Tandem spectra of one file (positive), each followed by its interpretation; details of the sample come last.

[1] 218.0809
strong (>30%): 200.0701 [C12H10NO2+ loss of H2O] 218.0808 [C12H12NO3+ precursor]
medium (5-30%): 99.0438 [C5H7O2+] 172.0753 [C11H10NO+ loss of CH2O2] 183.1012 200.1275
weak (<5%): 145.0840 155.1064 165.0907 201.0751
C12H12NO3+; most likely C12H11NO3 as [M+H]+. No structure assigned. Estimated probability 0.85. RT 1.5 min.

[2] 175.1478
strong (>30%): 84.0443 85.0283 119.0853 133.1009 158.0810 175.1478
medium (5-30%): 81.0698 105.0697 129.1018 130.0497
Mass differences fit C3H6 to 133.1009, C4H8 to 119.0853. By mass alone: 133.1009 C10H13+, 119.0853 C9H11+, 105.0697 C8H9+, 81.0698 C6H9+. No formula scored well. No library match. RT 1.8 min.

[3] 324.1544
strong (>30%): 136.0390 [C7H6NO2+] 165.0656 [C8H9N2O2+] 211.0709 [C9H11N2O4+] 324.1545 [C15H22N3O5+ precursor]
medium (5-30%): 86.0963 [C5H12N+] 96.0442 [C5H6NO+] 183.1124 [C9H15N2O2+] 193.0604 [C9H9N2O3+] 229.1179 [C10H17N2O4+ loss of C5H5NO]
weak (<5%): 154.0860
C15H22N3O5+; most likely C15H22N3O5 as [M]+. No structure assigned. Class: Carboxylic acids and derivatives. Estimated probability 0.78. RT 1.5 min.
Candidates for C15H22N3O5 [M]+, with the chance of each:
CC(C)CC(NC(=O)CNC(=O)C[n+]1cccc(O)c1)C(=O)O (in silico) 0.16
other 0.84

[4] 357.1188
strong (>30%): 96.0442 [C5H6NO+] 120.0805 [C8H10N+] 311.1129 [C16H15N4O3+ loss of CH2O2]
medium (5-30%): 84.0807 [C5H10N+] 86.0964 146.0597 [C9H8NO+] 166.0860 [C9H12NO2+] 254.0918 [C14H12N3O2+] 307.6801 357.1191 [C17H17N4O5+ precursor]
Ion formula probably C17H17N4O5+. Estimated probability 0.51. RT 2.3 min.

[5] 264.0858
strong (>30%): 172.0753 [C11H10NO+ loss of C2H4O4] 218.0809 [C12H12NO3+ loss of CH2O2] 264.0860 [C13H14NO5+ precursor]
medium (5-30%): 200.0701 [C12H10NO2+ loss of CH2O2 + H2O] 246.0754 [C13H12NO4+ loss of H2O]
[M+H]+ of C13H13NO5; best candidate, uncertain: O=C(O)CCC(C(=O)O)N1Cc2ccccc2C1=O. Class: Carboxylic acids and derivatives. Estimated probability 0.56. RT 1.3 min.
Candidates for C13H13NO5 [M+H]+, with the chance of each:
O=C(O)CCC(C(=O)O)N1Cc2ccccc2C1=O 0.56
other 0.44

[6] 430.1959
strong (>30%): 96.0442 [C5H6NO+] 147.0438 [C9H7O2+] 430.1964 [C22H28N3O6+ precursor]
medium (5-30%): 86.0964 [C5H12N+] 119.0489 [C8H7O+] 141.1019 [C7H13N2O+] 187.1074 [C8H15N2O3+] 232.1329 [C14H18NO2+] 327.1696 [C19H23N2O3+] 335.1593 [C17H23N2O5+ loss of C5H5NO]
Ion formula probably C22H28N3O6+. Estimated probability 0.56. RT 2.2 min.

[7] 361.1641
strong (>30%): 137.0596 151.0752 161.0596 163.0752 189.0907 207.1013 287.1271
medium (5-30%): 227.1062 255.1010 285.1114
By mass alone: 151.0752 C9H11O2+, 137.0596 C8H9O2+. No formula scored well. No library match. RT 2.4 min.

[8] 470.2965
strong (>30%): 86.0964 [C5H12N+] 183.1489 [C10H19N2O+] 211.1438 [C11H19N2O2+] 268.1649 [C13H22N3O3+] 470.2965 [C22H40N5O6+ precursor]
medium (5-30%): 143.1177 [C7H15N2O+] 171.1125 [C8H15N2O2+] 203.1387 [C9H19N2O3+] 353.2542 [C18H33N4O3+] 381.2491 [C19H33N4O4+ loss of C3H7NO2]
Tentatively CC(C)CC(NC(=O)CNC(=O)C(CC(C)C)NC(=O)C1CCCN1)C(=O)NC(C)C(=O)O or a related isomer (C22H39N5O6, [M+H]+). Class: Polypeptides. Estimated probability 0.51. RT 2.3 min.
Candidates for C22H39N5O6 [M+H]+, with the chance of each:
CC(C)CC(NC(=O)CNC(=O)C(CC(C)C)NC(=O)C1CCCN1)C(=O)NC(C)C(=O)O 0.31
CCC(C)C(NC(=O)CNC(=O)C(CC(C)C)NC(=O)C1CCCN1)C(=O)NC(C)C(=O)O (in silico) 0.03
other 0.66

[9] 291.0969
strong (>30%): 130.0650 [C9H8N+] 159.0915 [C10H11N2+] 170.0598 [C11H8NO+] 185.0707 [C11H9N2O+] 188.0703 [C11H10NO2+] 227.0814 [C13H11N2O2+ loss of CH2O2 + H2O] 245.0919 [C13H13N2O3+ loss of CH2O2]
medium (5-30%): 146.0598 [C9H8NO+] 184.0754 [C12H10NO+] 201.1019 [C12H13N2O+ loss of C2H2O4]
[M+H]+ of C14H14N2O5; best candidate, uncertain: Malonyltryptophan, O=C(O)CC(=O)NC(Cc1c[nH]c2ccccc12)C(=O)O. Class: Carboxylic acids and derivatives. Estimated probability 0.68. RT 2.2 min.
Candidates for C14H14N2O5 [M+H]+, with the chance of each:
Malonyltryptophan, O=C(O)CC(=O)NC(Cc1c[nH]c2ccccc12)C(=O)O 0.68
other 0.32

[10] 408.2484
strong (>30%): 96.0443 [C5H6NO+] 249.1592 [C14H21N2O2+] 408.2491 [C21H34N3O5+ precursor]
medium (5-30%): 86.0964 [C5H12N+] 110.0711 [C5H8N3+] 143.0813 [C6H11N2O2+] 154.1225 [C9H16NO+] 168.1381 [C10H18NO+] 211.1439 [C11H19N2O2+] 263.1749 [C15H23N2O2+]
C21H34N3O5+; most likely C21H33N3O5 as [M+H]+. No structure assigned. Estimated probability 0.77. RT 2.5 min.
Candidates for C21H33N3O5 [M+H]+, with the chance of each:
Ile-Tyr-Leu, CCC(C)C(N)C(=O)NC(Cc1ccc(O)cc1)C(=O)NC(CC(C)C)C(=O)O 0.05
Leu-Tyr-Ile, CCC(C)C(NC(=O)C(Cc1ccc(O)cc1)NC(=O)C(N)CC(C)C)C(=O)O 0.05
Leu-Tyr-Leu, CC(C)CC(N)C(=O)NC(Cc1ccc(O)cc1)C(=O)NC(CC(C)C)C(=O)O 0.04
CC(C)CC(NC(=O)C(NC(=O)C(N)Cc1ccc(O)cc1)C(C)(C)C)C(=O)O 0.04
Ile-Tyr-Ile, CCC(C)C(N)C(=O)NC(Cc1ccc(O)cc1)C(=O)NC(C(=O)O)C(C)CC 0.04
other 0.78

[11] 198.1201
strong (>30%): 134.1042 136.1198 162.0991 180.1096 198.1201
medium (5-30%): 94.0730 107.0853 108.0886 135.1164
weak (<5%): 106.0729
The ion is C11H17O3+. What was isolated is the M+1 isotope of that ion. RT 2.3 min.

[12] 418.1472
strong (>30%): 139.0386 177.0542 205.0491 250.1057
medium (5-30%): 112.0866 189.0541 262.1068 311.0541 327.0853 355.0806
By mass alone: 139.0386 C7H7O3+, 112.0866 C5H10N3+. Candidate ion formulas, none certain: C15H25N5O7P+, score 0.12. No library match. RT 1.8 min.

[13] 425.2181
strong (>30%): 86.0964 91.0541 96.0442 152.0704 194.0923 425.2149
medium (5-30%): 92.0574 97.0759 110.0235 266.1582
By mass alone: 152.0704 C8H10NO2+, 110.0235 C5H4NO2+, 97.0759 C5H9N2+, 96.0442 C5H6NO+, 91.0541 C7H7+, 86.0964 C5H12N+. Candidate ion formulas, none certain: C23H29N4O4+, score 0.10. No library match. RT 2.6 min.

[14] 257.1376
strong (>30%): 133.0645 [C9H9O+] 137.0594 [C8H9O2+]
medium (5-30%): 105.0697 [C8H9+] 112.0754 163.0750 [C10H11O2+ loss of C3H10O3] 165.0907 [C10H13O2+ loss of C3H8O3]
weak (<5%): 140.0703 175.0751 [C11H11O2+ loss of C2H10O3] 183.1012 [C10H15O3+ loss of C3H6O2] 221.1171
[M+H]+ of C13H20O5; best candidate, uncertain: 2-[4-(3-Hydroxypropyl)-2-methoxyphenoxy]-1,3-propanediol, COc1cc(CCCO)ccc1OC(CO)CO. Class: Phenol ethers. Estimated probability 0.65. RT 1.9 min.
Candidates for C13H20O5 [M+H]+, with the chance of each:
2-[4-(3-Hydroxypropyl)-2-methoxyphenoxy]-1,3-propanediol, COc1cc(CCCO)ccc1OC(CO)CO 0.65
other 0.35

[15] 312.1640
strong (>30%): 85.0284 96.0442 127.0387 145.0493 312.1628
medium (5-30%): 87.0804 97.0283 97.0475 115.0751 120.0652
By mass alone: 127.0387 C6H7O3+, 120.0652 C4H10NO3+, 115.0751 C6H11O2+, 97.0283 C5H5O2+, 96.0442 C5H6NO+, 87.0804 C5H11O+, 85.0284 C4H5O2+. No formula scored well. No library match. RT 1.4 min.

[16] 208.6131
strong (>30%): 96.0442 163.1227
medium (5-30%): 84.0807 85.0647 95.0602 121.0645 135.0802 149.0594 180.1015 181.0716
No formula scored well. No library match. RT 1.6 min.

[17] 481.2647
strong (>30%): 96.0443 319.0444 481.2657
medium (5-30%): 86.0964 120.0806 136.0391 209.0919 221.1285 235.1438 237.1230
By mass alone: 120.0806 C8H10N+, 96.0443 C5H6NO+, 86.0964 C5H12N+. No formula scored well. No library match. RT 2.2 min.

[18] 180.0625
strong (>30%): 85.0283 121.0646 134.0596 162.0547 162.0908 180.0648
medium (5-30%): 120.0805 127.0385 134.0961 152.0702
By mass alone: 127.0385 C6H7O3+, 85.0283 C4H5O2+. No formula scored well. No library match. RT 1.6 min.

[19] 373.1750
strong (>30%): 86.0964 [C5H12N+] 96.0442 [C5H6NO+] 121.0646 [C8H9O+] 130.0861 [C6H12NO2+] 373.1762 [C20H25N2O5+ precursor]
medium (5-30%): 131.0489 [C9H7O+] 136.0754 [C8H10NO+] 193.1584 [C13H21O+] 214.1071 [C10H16NO4+] 250.1433 [C14H20NO3+]
C20H25N2O5+; most likely C20H24N2O5 as [M+H]+. No structure assigned. Estimated probability 0.79. RT 2.2 min.

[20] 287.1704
strong (>30%): 167.0700 [C9H11O3+] 287.1702 [C12H23N4O4+ precursor]
medium (5-30%): 85.0647 [C5H9O+] 107.0489 [C7H7O+] 112.0866 [C5H10N3+] 116.0703 [C5H10NO2+] 163.0751 [C10H11O2+] 195.1016 228.1226 [C11H18NO4+ loss of CH5N3] 269.1276
C12H23N4O4+; most likely C12H22N4O4 as [M+H]+. No structure assigned. Class: Carboxylic acids and derivatives. Estimated probability 0.77. RT 1.9 min.

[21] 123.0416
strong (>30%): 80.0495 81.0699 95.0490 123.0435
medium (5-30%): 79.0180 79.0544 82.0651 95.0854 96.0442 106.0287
C7H7O2+; most likely C7H6O2 as [M+H]+. No structure assigned. RT 1.6 min.

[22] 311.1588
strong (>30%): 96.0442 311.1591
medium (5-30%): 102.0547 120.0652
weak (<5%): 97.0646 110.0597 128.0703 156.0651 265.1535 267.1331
Candidate ion formulas, none certain: C15H23N2O5+, score 0.88. The first would be C15H22N2O5 as [M+H]+. If C15H23N2O5+: main product ions: 267.1331 C13H19N2O4+, 120.0652 C4H10NO3+, 102.0547 C4H8NO2+, 97.0646 C6H9O+, 96.0442 C5H6NO+. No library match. RT 1.4 min.

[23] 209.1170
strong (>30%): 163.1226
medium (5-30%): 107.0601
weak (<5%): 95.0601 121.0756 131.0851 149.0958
Ion formula probably C12H17O3+. A better scan would help confirm this. Much of the strong signal is not assigned to this ion. RT 1.8 min.

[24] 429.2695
strong (>30%): 86.0964 [C5H12N+] 183.1489 [C10H19N2O+] 211.1437 [C11H19N2O2+] 249.0388 267.0493
medium (5-30%): 96.0442 [C5H6NO+] 207.0285 [C10H7O5+] 219.1336 [C9H19N2O4+] 324.2273 [C17H30N3O3+] 429.2712 [C20H37N4O6+ precursor]
Ion formula probably C20H37N4O6+. Estimated probability 0.68. RT 1.9 min.

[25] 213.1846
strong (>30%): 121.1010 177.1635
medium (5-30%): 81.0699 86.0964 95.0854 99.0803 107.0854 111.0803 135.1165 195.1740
Mass differences fit H2O to 195.1740, 2 H2O to 177.1635. By mass alone: 111.0803 C7H11O+, 99.0803 C6H11O+, 95.0854 C7H11+, 81.0699 C6H9+. No formula scored well. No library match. RT 2.4 min.

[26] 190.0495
strong (>30%): 162.0547 [C9H8NO2+ loss of CO] 190.0495 [C10H8NO3+ precursor]
medium (5-30%): 137.0595 173.0806
weak (<5%): 109.0646 127.0751 155.0700
[M+H]+ of C10H7NO3; best candidate, uncertain: Kynurenic acid, O=C(O)c1cc(=O)c2ccccc2[nH]1. Estimated probability 0.63. RT 1.2 min.
Candidates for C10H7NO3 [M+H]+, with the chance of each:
Kynurenic acid, O=C(O)c1cc(=O)c2ccccc2[nH]1 0.63
8-hydroxy-2-quinolinecarboxylic acid, O=C(O)c1ccc2cccc(O)c2n1 0.06
other 0.31

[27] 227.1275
strong (>30%): 85.0647 [C5H9O+ (piece *CC=CCCO)] 131.0853 [C10H11+ loss of C2H8O4] 145.1009 [C11H13+ loss of CH6O4] 149.0959 [C10H13O+ loss of C2H6O3] 163.1115 [C11H15O+ loss of CH2O2 + H2O] 167.1064 [C10H15O2+ (piece *C1CCC(=O)C1CC=CCCO)] 191.1063 [C12H15O2+ loss of 2 H2O] 209.1169 [C12H17O3+ loss of H2O]
medium (5-30%): 107.0853 [C8H11+] 121.1009 [C9H13+]
[M+H]+ of C12H18O4, probably 12-hydroxyjasmonic acid, O=C(O)CC1CCC(=O)C1CC=CCCO. Class: Fatty Acyls. Estimated probability 0.86. RT 2.0 min.
Candidates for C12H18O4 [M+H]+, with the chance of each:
12-hydroxyjasmonic acid, O=C(O)CC1CCC(=O)C1CC=CCCO 0.86
5-[2-(5-acetyloxolan-2-yl)ethyl]oxolan-2-one, CC(=O)C1CCC(CCC2CCC(=O)O2)O1 0.03
other 0.11

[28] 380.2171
strong (>30%): 96.0442 [C5H6NO+] 144.1017 [C7H14NO2+] 221.1283 [C12H17N2O2+] 380.2176 [C19H30N3O5+ precursor]
medium (5-30%): 86.0964 [C5H12N+] 126.0911 [C7H12NO+] 140.1431 [C9H18N+] 239.1751 [C13H23N2O2+] 267.1333 [C13H19N2O4+] 285.1801 [C14H25N2O4+ loss of C5H5NO]
Ion formula probably C19H30N3O5+. Estimated probability 0.79. RT 2.1 min.

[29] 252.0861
strong (>30%): 120.0806 [C8H10N+ phenylalanine immonium] 188.0703 [C11H10NO2+ loss of CH2O2 + H2O] 206.0810 [C11H12NO3+ loss of CH2O2]
medium (5-30%): 118.0650 [C8H8N+] 146.0598 [C9H8NO+]
weak (<5%): 103.0540 166.0860 192.0649 211.1439 234.0760
[M+H]+ of C12H13NO5, probably n-carboxyacetyl-d-phenylalanine, O=C(O)CC(=O)NC(Cc1ccccc1)C(=O)O. Class: Carboxylic acids and derivatives. Estimated probability 0.75. RT 2.0 min.
Candidates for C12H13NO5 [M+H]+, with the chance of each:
n-carboxyacetyl-d-phenylalanine, O=C(O)CC(=O)NC(Cc1ccccc1)C(=O)O 0.75
other 0.25

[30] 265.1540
strong (>30%): 120.0805 [C8H10N+] 166.0859 [C9H12NO2+ loss of C5H9NO] 177.0542 [C10H9O3+ loss of C4H12N2] 220.0601 265.1541 [C14H21N2O3+ precursor]
medium (5-30%): 112.0754 [C6H10NO+] 174.0545 192.0650 [C10H10NO3+ loss of C4H11N] 202.0493 219.1486 [C13H19N2O+ loss of CH2O2]
Ion formula probably C14H21N2O3+. Estimated probability 0.80. RT 1.6 min.
Candidates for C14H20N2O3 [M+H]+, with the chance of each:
2-(5-aminopentanoylamino)-3-phenylpropanoic acid, NCCCCC(=O)NC(Cc1ccccc1)C(=O)O 0.15
Phenamide, CC(C)(N)CC(=O)NC(Cc1ccccc1)C(=O)O 0.05
Valylphenylalanine, CC(C)C(N)C(=O)NC(Cc1ccccc1)C(=O)O 0.05
2-(4-aminopentanoylamino)-3-phenylpropanoic acid, CC(N)CCC(=O)NC(Cc1ccccc1)C(=O)O 0.03
other 0.72

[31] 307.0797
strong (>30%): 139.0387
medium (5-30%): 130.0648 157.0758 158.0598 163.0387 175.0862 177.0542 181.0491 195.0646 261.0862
By mass alone: 157.0758 C10H9N2+, 139.0387 C7H7O3+, 130.0648 C9H8N+. No formula scored well. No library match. RT 1.6 min.

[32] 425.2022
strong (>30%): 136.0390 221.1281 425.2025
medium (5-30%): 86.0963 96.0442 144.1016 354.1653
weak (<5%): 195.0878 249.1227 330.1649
Candidate ion formulas, none certain: C19H29N4O7+, score 0.74. The first would be C19H28N4O7 as [M+H]+. If C19H29N4O7+: main product ions: 354.1653 C16H24N3O6+, 249.1227 C13H17N2O3+, 221.1281 C12H17N2O2+, 195.0878 C8H11N4O2+, 144.1016 C7H14NO2+, 136.0390 C7H6NO2+, 96.0442 C5H6NO+, 86.0963 C5H12N+. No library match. RT 1.6 min.

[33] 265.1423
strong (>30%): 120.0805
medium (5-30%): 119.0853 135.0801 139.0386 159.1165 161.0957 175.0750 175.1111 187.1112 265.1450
Mass differences fit C6H10O4 to 119.0853. By mass alone: 159.1165 C12H15+, 139.0386 C7H7O3+, 135.0801 C9H11O+, 120.0805 C8H10N+, 119.0853 C9H11+. No formula scored well. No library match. RT 1.5 min.

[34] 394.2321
strong (>30%): 86.0964 [C5H12N+] 96.0442 [C5H6NO+] 277.1903 [C16H25N2O2+] 394.2329 [C20H32N3O5+ precursor]
medium (5-30%): 97.0646 [C6H9O+] 140.1067 [C8H14NO+] 182.1536 [C11H20NO+] 183.1124 [C9H15N2O2+] 215.1277 [C11H19O4+] 235.1436 [C13H19N2O2+]
Ion formula probably C20H32N3O5+. A better scan would help confirm this. Estimated probability 0.74. RT 2.6 min.

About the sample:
Instrument: Q Exactive
Extract: methanol-water (1:1)
Run type: standard
Method: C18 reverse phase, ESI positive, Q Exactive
Material: tea stain extract
Project: phase2 1000 teeth
